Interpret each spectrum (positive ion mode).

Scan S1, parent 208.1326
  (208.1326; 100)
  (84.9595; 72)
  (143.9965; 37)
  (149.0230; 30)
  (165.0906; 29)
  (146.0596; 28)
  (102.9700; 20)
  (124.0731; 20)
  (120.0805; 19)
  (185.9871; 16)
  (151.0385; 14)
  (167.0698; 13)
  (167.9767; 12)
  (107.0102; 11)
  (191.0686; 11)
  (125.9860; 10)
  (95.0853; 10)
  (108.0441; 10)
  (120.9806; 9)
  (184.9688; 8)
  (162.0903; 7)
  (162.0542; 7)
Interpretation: The ion is C12H18NO2+. A better scan would help confirm this. Some main peaks are unassigned, so the spectrum may be mixed. It comes off at 41 s.

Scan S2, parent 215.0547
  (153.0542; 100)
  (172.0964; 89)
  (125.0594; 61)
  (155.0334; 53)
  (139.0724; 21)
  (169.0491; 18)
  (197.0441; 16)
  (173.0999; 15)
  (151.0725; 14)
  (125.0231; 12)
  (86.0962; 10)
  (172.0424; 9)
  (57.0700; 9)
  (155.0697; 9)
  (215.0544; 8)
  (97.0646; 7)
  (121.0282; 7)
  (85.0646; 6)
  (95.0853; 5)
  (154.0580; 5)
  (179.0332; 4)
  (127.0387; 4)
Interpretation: Mass differences fit H2O to 197.0441, CH2O2 to 169.0491, C2H4O2 to 155.0334. Fragments with one fitting formula: 169.0491 C8H9O4+, 155.0697 C8H11O3+, 155.0334 C7H7O4+, 153.0542 C8H9O3+, 125.0594 C7H9O2+, 125.0231 C6H5O3+, 97.0646 C6H9O+, 85.0646 C5H9O+, 57.0700 C4H9+. No confident formula. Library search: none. It comes off at 46 s.

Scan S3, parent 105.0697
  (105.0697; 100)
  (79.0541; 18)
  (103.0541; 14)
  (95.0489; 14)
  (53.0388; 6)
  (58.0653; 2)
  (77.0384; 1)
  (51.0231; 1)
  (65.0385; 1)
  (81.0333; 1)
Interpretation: The ion is C8H9+. It comes off at 47 s.

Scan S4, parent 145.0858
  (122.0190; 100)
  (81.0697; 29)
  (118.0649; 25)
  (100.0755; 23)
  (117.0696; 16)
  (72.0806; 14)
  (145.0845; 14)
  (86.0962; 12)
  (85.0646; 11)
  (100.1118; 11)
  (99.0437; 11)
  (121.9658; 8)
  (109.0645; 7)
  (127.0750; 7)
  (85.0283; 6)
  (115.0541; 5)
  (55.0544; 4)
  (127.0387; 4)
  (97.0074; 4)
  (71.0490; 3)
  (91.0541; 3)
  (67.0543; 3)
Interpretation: Mass differences fit C2H6O to 99.0437, C2H4O2 to 85.0646, CH2O2 + H2O to 81.0697. Fragments with one fitting formula: 127.0750 C7H11O2+, 100.0755 C5H10NO+, 99.0437 C5H7O2+, 85.0646 C5H9O+, 85.0283 C4H5O2+, 81.0697 C6H9+, 72.0806 C4H10N+. No confident formula. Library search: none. It comes off at 47 s.

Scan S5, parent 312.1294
  (180.0876; 100) C7H10N5O+
  (148.0614; 91) C6H6N5+
  (136.0615; 23) C5H6N5+
  (250.1079; 21)
  (268.1188; 14)
  (293.2101; 12)
  (248.9000; 12)
  (266.9104; 9)
  (91.0541; 7) C7H7+
  (266.1028; 6)
  (181.0908; 5)
  (138.0548; 4) C7H8NO2+
  (251.0889; 4)
  (105.0695; 4)
  (294.0977; 3)
  (192.9103; 3)
  (247.9429; 3)
  (265.9539; 3)
  (294.2140; 3)
  (270.9589; 3)
  (221.9641; 3)
  (149.0648; 3)
Interpretation: Likely formula C12H17N5O5 ([M+H]+, ion C12H18N5O5+). A better scan would help confirm this. It comes off at 50 s.
Candidates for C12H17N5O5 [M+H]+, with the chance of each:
  N2,N2-Dimethylguanosine, CN(C)c1nc2c(ncn2C2OC(CO)C(O)C2O)c(=O)[nH]1 (0.19)
  COCNc1ncnc2c1ncn2C1OC(CO)C(O)C1O (0.08)
  none of these (0.73)

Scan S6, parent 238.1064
  (198.1121; 100)
  (197.0804; 27) C10H13O4+
  (142.0496; 23) C6H8NO3+
  (238.1061; 15) C12H16NO4+ precursor
  (89.0595; 14) C4H9O2+
  (153.0906; 11) C9H13O2+
  (137.0597; 9) C8H9O2+
  (181.0856; 7) C10H13O3+
  (114.0548; 7) C5H8NO2+
  (100.0755; 6) C5H10NO+
  (192.0643; 6) C10H10NO3+
  (133.0856; 6) C6H13O3+
  (205.0805; 6)
  (161.0592; 5) C10H9O2+
  (196.0962; 5) C10H14NO3+
  (95.0489; 5) C6H7O+
  (139.0387; 5) C7H7O3+
  (81.0697; 5) C6H9+
  (166.0854; 4) C9H12NO2+
  (179.0696; 4) C10H11O3+
  (125.0231; 4) C6H5O3+
  (180.1016; 4)
Interpretation: Ion formula probably C12H16NO4+. It comes off at 51 s.

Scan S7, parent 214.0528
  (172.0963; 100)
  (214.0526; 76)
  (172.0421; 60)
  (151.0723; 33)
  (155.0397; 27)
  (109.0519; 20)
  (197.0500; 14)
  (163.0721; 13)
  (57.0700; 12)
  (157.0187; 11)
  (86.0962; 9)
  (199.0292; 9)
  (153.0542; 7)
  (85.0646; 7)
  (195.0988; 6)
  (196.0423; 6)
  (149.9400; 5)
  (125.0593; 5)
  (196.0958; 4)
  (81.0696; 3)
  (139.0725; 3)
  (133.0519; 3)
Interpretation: Likely formula C9H11NO3S ([M+H]+, ion C9H12NO3S+). It comes off at 54 s.

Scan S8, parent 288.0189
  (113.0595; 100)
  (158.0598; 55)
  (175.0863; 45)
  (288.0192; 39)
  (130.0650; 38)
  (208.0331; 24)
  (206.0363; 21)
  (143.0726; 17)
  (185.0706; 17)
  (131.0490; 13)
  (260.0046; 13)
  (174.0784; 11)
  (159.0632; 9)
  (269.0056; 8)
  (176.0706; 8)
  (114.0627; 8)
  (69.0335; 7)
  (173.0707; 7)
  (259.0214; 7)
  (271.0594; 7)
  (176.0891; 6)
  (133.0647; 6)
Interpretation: Fragments with one fitting formula: 130.0650 C9H8N+, 113.0595 C6H9O2+, 69.0335 C4H5O+. Possible markers: 130.0650 (indole methylene). No confident formula. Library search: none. It comes off at 64 s.

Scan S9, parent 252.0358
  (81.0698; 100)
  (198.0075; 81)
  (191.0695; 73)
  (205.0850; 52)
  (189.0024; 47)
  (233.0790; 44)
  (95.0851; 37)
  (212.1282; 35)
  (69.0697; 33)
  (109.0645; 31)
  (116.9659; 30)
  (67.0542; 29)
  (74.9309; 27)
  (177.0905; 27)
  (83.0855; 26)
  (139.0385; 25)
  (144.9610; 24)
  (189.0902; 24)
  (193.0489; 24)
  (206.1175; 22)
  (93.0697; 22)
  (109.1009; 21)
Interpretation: No confident formula. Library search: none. It comes off at 72 s.

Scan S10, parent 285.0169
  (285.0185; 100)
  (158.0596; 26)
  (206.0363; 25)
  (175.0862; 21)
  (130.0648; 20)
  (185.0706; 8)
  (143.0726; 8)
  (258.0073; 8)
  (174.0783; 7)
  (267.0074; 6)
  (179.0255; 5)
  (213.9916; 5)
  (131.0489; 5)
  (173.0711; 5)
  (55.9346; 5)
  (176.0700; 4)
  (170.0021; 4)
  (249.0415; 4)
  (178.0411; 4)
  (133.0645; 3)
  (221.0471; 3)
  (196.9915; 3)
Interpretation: Reads as calcium adduct ion (CaC12H9N2O4+). It comes off at 73 s.

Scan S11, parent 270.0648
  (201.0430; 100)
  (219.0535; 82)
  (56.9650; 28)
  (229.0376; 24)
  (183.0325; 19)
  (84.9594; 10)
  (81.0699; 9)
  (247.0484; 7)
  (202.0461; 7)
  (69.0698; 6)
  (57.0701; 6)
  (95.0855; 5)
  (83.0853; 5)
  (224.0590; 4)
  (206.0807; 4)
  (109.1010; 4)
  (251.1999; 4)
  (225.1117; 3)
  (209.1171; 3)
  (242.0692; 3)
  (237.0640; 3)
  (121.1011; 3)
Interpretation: Reads as calcium adduct ion (CaC10H16NO5+). It comes off at 73 s.

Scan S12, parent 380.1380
  (380.1381; 100) C24H18N3O2+ precursor
  (132.0806; 93) C9H10N+
  (91.0541; 62) C7H7+
  (323.1173; 46) C22H15N2O+
  (151.0721; 12)
  (139.0726; 10)
  (160.0276; 10)
  (324.1193; 9)
  (60.0556; 6)
  (133.0842; 3)
  (272.0797; 3)
  (146.0227; 3)
  (168.0650; 2)
  (118.0651; 2)
  (95.0853; 2)
  (147.0761; 2)
  (136.0612; 2)
  (178.0388; 2)
Interpretation: [M+H]+ of C24H17N3O2; best candidate, uncertain: Benzomalvin B, CN1C(=O)c2ccccc2-n2c(nc3ccccc3c2=O)C1=Cc1ccccc1. It comes off at 77 s.
Candidates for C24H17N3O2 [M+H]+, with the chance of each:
  Benzomalvin B, CN1C(=O)c2ccccc2-n2c(nc3ccccc3c2=O)C1=Cc1ccccc1 (0.70)
  none of these (0.30)

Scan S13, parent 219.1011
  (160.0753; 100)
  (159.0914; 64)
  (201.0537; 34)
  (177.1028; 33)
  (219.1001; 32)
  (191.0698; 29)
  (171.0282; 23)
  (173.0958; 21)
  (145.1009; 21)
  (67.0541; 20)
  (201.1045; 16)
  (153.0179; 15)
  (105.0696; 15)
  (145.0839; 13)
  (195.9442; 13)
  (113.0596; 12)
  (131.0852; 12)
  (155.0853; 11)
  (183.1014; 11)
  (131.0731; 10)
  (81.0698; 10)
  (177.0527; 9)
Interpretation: Ion formula probably C13H15O3+. It comes off at 81 s.

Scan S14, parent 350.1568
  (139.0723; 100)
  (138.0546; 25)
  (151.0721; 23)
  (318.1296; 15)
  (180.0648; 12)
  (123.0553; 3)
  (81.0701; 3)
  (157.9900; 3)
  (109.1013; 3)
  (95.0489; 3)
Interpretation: Mass differences fit CH4O to 318.1296. Fragments with one fitting formula: 138.0546 C7H8NO2+. Tentative formulas, best first: C16H25NNaO6+, score 0.11. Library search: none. It comes off at 82 s.

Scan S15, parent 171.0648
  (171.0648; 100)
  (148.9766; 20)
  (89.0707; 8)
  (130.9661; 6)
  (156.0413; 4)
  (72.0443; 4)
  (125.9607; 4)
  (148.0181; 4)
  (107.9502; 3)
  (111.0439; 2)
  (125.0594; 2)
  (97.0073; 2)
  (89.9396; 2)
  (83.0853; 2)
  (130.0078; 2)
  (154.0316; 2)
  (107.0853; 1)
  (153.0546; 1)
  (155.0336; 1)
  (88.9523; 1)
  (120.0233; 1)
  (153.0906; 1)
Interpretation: Ion formula probably C8H11O4+. It comes off at 98 s.

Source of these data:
Organism: Alternaria
Mass spectrometer: Q Exactive
This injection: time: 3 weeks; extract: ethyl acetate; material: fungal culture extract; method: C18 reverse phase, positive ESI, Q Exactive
Dataset: Chemical and Genetic Fungal Diversity
